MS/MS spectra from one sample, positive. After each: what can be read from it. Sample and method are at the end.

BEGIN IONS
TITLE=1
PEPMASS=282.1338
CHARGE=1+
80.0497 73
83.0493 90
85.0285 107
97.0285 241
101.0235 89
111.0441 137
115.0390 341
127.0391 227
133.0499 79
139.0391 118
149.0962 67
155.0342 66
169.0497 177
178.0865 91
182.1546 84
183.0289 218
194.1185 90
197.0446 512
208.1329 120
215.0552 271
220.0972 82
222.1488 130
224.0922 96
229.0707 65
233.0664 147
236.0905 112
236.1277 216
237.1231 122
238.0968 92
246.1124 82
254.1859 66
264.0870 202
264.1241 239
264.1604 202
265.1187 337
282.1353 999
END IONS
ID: Ion formula probably C14H20NO5+. Eluted at 123 s.
Assigned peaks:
80.0497: C5H6N+
83.0493: C5H7O+
85.0285: C4H5O2+
97.0285: C5H5O2+
101.0235: C4H5O3+
111.0441: C6H7O2+
115.0390: C5H7O3+
127.0391: C6H7O3+
133.0499: C5H9O4+
139.0391: C7H7O3+
149.0962: C10H13O+
155.0342: C7H7O4+
169.0497: C8H9O4+
178.0865: C10H12NO2+
182.1546: C11H20NO+ (C3O4 lost)
183.0289: C8H7O5+ (C6H13N lost)
194.1185: C11H16NO2+ (C3H4O3 lost)
197.0446: C9H9O5+ (C5H11N lost)
208.1329: C12H18NO2+ (C2H2O3 lost)
220.0972: C12H14NO3+ (C2H6O2 lost)
224.0922: C11H14NO4+ (C3H6O lost)
236.1277: C13H18NO3+ (CH2O2 lost)
246.1124: C14H16NO3+ (2 H2O lost)
264.1241: C14H18NO4+ (H2O lost)
282.1353: C14H20NO5+ precursor

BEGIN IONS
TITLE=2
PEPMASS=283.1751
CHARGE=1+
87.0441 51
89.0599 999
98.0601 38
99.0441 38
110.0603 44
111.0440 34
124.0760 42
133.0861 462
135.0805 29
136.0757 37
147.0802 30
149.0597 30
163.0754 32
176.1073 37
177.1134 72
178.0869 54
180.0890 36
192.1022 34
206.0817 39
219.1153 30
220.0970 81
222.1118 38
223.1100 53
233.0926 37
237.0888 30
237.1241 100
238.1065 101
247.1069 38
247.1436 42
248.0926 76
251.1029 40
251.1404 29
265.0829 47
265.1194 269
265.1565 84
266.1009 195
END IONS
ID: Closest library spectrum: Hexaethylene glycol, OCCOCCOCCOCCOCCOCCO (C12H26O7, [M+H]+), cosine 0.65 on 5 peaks; too weak to name it. Candidate ion formulas, none certain: C12H27O7+ (32% of fragment height). Fragments with one fitting formula: 133.0861 C6H13O3+, 89.0599 C4H9O2+. Possible markers: 133.0861 (polyethylene glycol unit), 89.0599 (polyethylene glycol unit). Eluted at 124 s.

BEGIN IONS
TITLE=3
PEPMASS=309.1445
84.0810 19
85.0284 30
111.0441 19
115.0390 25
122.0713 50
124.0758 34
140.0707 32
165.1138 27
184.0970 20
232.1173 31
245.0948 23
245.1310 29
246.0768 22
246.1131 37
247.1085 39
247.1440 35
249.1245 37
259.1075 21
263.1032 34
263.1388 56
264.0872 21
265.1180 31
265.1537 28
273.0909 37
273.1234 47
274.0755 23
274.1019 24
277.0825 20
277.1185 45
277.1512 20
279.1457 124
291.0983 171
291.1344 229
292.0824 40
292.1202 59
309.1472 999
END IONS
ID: Precursor loses H2O to 291.1344, CH4O to 277.1185, 2 H2O to 273.1234, CH2O2 to 263.1388. Fragments with one fitting formula: 165.1138 C8H13N4+, 140.0707 C7H10NO2+, 124.0758 C7H10NO+, 122.0713 C6H8N3+, 115.0390 C5H7O3+, 111.0441 C6H7O2+, 85.0284 C4H5O2+, 84.0810 C5H10N+. Eluted at 125 s.

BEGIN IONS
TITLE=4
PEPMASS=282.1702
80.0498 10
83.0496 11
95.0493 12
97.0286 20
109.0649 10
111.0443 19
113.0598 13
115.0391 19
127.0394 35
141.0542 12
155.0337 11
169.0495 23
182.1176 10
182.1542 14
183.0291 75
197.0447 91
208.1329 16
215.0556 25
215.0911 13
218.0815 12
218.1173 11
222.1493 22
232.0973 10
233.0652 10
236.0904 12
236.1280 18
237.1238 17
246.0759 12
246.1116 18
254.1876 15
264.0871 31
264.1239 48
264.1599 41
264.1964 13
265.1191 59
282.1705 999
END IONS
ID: Ion formula C15H24NO4+; adduct and structure open. A better scan would help confirm this. Eluted at 127 s.

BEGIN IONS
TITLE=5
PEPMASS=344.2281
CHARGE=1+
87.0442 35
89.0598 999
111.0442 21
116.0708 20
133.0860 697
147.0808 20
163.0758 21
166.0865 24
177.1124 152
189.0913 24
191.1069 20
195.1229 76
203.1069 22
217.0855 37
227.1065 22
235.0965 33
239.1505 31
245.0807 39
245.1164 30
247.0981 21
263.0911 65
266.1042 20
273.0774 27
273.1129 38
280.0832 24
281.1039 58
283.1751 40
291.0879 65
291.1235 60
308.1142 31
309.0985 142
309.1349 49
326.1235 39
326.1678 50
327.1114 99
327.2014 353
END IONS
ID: Likely heptaethylene glycol, OCCOCCOCCOCCOCCOCCOCCO or a close isomer (C14H30O8, [M+NH4]+). Eluted at 129 s.
Possible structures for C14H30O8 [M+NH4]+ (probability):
0.14 heptaethylene glycol, OCCOCCOCCOCCOCCOCCOCCO
0.86 not listed
Assigned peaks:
89.0598: C4H9O2+
133.0860: C6H13O3+
177.1124: C8H17O4+
195.1229: C8H19O5+
283.1751: C12H27O7+ (C2H7NO lost)
327.2014: C14H31O8+ (NH3 lost)

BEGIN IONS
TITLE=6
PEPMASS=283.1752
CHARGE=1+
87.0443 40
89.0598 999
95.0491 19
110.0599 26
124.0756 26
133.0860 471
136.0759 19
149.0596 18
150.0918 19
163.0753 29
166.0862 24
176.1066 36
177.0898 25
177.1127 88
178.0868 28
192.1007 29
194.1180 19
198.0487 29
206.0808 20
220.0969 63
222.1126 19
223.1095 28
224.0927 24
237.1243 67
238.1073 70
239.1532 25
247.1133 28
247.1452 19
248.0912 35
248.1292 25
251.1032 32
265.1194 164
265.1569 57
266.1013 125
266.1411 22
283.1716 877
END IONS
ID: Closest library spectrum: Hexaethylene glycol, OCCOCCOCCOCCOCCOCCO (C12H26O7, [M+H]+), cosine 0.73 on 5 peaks; too weak to name it. Candidate ion formulas, none certain: C12H27O7+ (38% of fragment height). Top candidate: [M+H]+ of C12H26O7. If C12H27O7+: fragments: 177.1127 C8H17O4+, 133.0860 C6H13O3+, 89.0598 C4H9O2+. Eluted at 136 s.

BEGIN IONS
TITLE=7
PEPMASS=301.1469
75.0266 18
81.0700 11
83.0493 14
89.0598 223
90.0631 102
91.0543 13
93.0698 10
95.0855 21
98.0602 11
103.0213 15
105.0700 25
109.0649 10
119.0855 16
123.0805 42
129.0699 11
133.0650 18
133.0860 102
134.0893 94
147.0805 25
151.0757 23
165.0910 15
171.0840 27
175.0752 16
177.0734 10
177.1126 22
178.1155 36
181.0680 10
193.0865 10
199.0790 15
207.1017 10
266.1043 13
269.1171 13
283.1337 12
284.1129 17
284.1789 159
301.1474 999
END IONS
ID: Fragments with one fitting formula: 151.0757 C9H11O2+, 133.0860 C6H13O3+, 129.0699 C10H9+, 123.0805 C8H11O+, 119.0855 C9H11+, 105.0700 C8H9+, 95.0855 C7H11+, 91.0543 C7H7+, 89.0598 C4H9O2+, 83.0493 C5H7O+. Possible markers: 133.0860 (polyethylene glycol unit), 89.0598 (polyethylene glycol unit). Eluted at 140 s.

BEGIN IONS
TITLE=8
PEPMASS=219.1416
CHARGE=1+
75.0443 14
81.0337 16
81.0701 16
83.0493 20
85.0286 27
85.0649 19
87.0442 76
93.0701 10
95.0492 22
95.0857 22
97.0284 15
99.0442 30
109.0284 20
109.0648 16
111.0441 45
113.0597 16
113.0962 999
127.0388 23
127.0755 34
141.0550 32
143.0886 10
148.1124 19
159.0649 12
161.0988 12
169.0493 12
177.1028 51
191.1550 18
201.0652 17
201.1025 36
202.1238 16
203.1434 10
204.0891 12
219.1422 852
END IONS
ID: Ion formula probably C11H23O2S+. Eluted at 140 s.
Assigned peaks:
87.0442: C4H7O2+
113.0962: C7H13O+
219.1422: C11H23O2S+ precursor

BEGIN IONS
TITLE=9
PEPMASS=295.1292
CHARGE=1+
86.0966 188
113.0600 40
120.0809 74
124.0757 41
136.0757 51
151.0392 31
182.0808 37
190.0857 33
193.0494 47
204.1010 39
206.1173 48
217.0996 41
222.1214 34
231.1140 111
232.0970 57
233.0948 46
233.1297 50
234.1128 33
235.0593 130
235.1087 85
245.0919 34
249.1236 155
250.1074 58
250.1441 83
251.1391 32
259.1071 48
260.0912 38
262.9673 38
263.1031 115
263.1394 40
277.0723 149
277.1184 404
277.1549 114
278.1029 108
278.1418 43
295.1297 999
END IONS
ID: Ion C14H19N2O5+, likely [M+H]+ of C14H18N2O5; structure open. Eluted at 150 s.
Assigned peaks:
86.0966: C5H12N+
113.0600: C6H9O2+
120.0809: C8H10N+
124.0757: C7H10NO+
136.0757: C8H10NO+
151.0392: C8H7O3+
182.0808: C9H12NO3+
190.0857: C11H12NO2+
193.0494: C10H9O4+
206.1173: C12H16NO2+ (C2H3NO3 lost)
232.0970: C13H14NO3+ (CH5NO2 lost)
234.1128: C13H16NO3+ (CH3NO2 lost)
235.0593: C12H11O5+ (C2H8N2 lost)
235.1087: C12H15N2O3+ (C2H4O2 lost)
245.0919: C13H13N2O3+ (CH6O2 lost)
249.1236: C13H17N2O3+ (CH2O2 lost)
250.1074: C13H16NO4+ (CH3NO lost)
251.1391: C13H19N2O3+ (CO2 lost)
259.1071: C14H15N2O3+ (2 H2O lost)
260.0912: C14H14NO4+ (H2O + NH3 lost)
263.1031: C13H15N2O4+ (CH4O lost)
277.1184: C14H17N2O4+ (H2O lost)
278.1029: C14H16NO5+ (NH3 lost)
295.1297: C14H19N2O5+ precursor

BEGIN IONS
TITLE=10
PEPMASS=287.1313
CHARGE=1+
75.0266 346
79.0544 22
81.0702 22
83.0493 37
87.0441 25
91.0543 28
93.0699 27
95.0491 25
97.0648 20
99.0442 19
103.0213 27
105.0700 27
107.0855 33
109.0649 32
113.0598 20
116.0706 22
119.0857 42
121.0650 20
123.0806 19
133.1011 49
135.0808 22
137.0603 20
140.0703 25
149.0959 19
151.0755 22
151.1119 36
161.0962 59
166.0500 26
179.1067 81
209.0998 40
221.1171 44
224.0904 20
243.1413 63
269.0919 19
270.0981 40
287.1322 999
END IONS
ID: Ion formula probably C14H23O4S+. Eluted at 152 s.
Assigned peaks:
75.0266: C3H7S+
79.0544: C6H7+
81.0702: C6H9+
83.0493: C5H7O+
87.0441: C4H7O2+
91.0543: C7H7+
93.0699: C7H9+
95.0491: C6H7O+
97.0648: C6H9O+
99.0442: C5H7O2+
103.0213: C4H7OS+
105.0700: C8H9+
107.0855: C8H11+
109.0649: C7H9O+
113.0598: C6H9O2+
119.0857: C9H11+
121.0650: C8H9O+
123.0806: C8H11O+
133.1011: C10H13+
135.0808: C9H11O+
137.0603: C8H9O2+
149.0959: C10H13O+
151.0755: C9H11O2+
151.1119: C10H15O+
161.0962: C11H13O+
179.1067: C11H15O2+
209.0998: C12H17OS+ (C2H6O3 lost)
221.1171: C13H17O3+ (CH6OS lost)
243.1413: C13H23O2S+ (CO2 lost)
287.1322: C14H23O4S+ precursor

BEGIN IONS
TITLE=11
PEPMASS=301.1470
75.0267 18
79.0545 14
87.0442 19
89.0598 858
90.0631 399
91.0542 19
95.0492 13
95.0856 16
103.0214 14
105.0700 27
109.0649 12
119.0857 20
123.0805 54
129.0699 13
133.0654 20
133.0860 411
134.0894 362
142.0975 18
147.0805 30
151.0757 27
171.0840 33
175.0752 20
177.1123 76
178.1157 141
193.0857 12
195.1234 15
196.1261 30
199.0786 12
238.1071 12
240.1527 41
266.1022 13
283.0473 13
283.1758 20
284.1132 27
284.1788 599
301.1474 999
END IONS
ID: Fragments with one fitting formula: 133.0860 C6H13O3+, 123.0805 C8H11O+, 89.0598 C4H9O2+. Possible markers: 133.0860 (polyethylene glycol unit), 89.0598 (polyethylene glycol unit). Eluted at 152 s.

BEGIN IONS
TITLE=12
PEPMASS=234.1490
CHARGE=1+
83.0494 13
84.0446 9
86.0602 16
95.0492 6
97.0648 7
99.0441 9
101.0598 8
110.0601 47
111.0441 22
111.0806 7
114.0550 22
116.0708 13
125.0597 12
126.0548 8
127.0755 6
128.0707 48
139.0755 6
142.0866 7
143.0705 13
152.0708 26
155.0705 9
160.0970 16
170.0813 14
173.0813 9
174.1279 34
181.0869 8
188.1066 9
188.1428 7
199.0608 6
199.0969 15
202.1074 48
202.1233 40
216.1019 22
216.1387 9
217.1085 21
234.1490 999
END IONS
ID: Ion formula probably C14H20NO2+. Eluted at 152 s.
Assigned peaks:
83.0494: C5H7O+
84.0446: C4H6NO+
86.0602: C4H8NO+
95.0492: C6H7O+
97.0648: C6H9O+
99.0441: C5H7O2+
101.0598: C5H9O2+
110.0601: C6H8NO+
111.0441: C6H7O2+
111.0806: C7H11O+
114.0550: C5H8NO2+
116.0708: C5H10NO2+
125.0597: C7H9O2+
126.0548: C6H8NO2+
127.0755: C7H11O2+
128.0707: C6H10NO2+
139.0755: C8H11O2+ (C6H9N lost)
142.0866: C7H12NO2+ (C7H8 lost)
152.0708: C8H10NO2+ (C6H10 lost)
174.1279: C12H16N+ (C2H4O2 lost)
188.1066: C12H14NO+ (C2H6O lost)
188.1428: C13H18N+ (CH2O2 lost)
202.1233: C13H16NO+ (CH4O lost)
216.1387: C14H18NO+ (H2O lost)
234.1490: C14H20NO2+ precursor

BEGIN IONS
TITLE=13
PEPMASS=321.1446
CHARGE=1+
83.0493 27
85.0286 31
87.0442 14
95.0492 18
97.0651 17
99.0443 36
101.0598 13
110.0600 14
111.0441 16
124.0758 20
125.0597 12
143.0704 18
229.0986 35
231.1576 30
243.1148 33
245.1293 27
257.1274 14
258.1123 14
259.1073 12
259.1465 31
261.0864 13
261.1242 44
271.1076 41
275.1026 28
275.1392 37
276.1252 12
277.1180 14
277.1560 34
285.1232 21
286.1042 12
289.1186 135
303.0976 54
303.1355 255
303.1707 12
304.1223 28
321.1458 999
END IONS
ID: Ion formula C16H21N2O5+; adduct and structure open. Eluted at 156 s.

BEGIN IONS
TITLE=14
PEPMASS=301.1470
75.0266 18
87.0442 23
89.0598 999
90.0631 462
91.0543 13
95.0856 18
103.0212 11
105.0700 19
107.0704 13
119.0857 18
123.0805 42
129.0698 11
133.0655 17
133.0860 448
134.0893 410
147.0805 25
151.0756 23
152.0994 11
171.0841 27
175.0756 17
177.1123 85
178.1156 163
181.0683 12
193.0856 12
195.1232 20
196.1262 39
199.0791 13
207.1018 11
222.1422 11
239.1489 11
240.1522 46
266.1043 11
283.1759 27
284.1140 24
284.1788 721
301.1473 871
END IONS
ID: Fragments with one fitting formula: 133.0860 C6H13O3+, 89.0598 C4H9O2+. Possible markers: 133.0860 (polyethylene glycol unit), 89.0598 (polyethylene glycol unit). Eluted at 158 s.

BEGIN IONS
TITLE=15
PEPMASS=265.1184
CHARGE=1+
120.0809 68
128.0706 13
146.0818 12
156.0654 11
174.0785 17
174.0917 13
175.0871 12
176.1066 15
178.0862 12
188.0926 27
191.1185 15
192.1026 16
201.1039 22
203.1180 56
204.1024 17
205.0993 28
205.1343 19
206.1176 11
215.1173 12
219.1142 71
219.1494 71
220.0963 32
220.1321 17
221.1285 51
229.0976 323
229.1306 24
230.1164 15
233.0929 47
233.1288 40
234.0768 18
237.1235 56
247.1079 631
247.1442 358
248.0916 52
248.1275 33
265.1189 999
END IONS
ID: Ion C13H17N2O4+, likely [M+H]+ of C13H16N2O4; structure open. Eluted at 158 s.
Assigned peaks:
120.0809: C8H10N+
188.0926: C8H14NO4+ (C5H3N lost)
203.1180: C12H15N2O+ (CH2O3 lost)
220.0963: C12H14NO3+ (CH3NO lost)
221.1285: C12H17N2O2+ (CO2 lost)
229.0976: C13H13N2O2+ (2 H2O lost)
233.0929: C12H13N2O3+ (CH4O lost)
237.1235: C12H17N2O3+ (CO lost)
247.1079: C13H15N2O3+ (H2O lost)
248.0916: C13H14NO4+ (NH3 lost)
265.1189: C13H17N2O4+ precursor

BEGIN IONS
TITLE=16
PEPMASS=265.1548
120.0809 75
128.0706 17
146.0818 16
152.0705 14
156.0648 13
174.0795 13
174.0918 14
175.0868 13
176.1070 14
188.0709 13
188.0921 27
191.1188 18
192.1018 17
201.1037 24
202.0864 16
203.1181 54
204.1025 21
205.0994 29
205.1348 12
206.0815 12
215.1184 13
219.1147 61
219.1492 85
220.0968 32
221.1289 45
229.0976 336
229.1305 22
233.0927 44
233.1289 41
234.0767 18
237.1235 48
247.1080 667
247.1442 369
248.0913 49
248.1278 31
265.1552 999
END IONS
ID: Ion formula C14H21N2O3+; adduct and structure open. A better scan would help confirm this. Eluted at 159 s.

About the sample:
Source given for the study: Ocean Environmental Samples
Acquired on: Q Exactive
Sample metadata: method: Q Exactive LC-MS
Project: 220420 PlumesBlooms EnvMetabOrbi
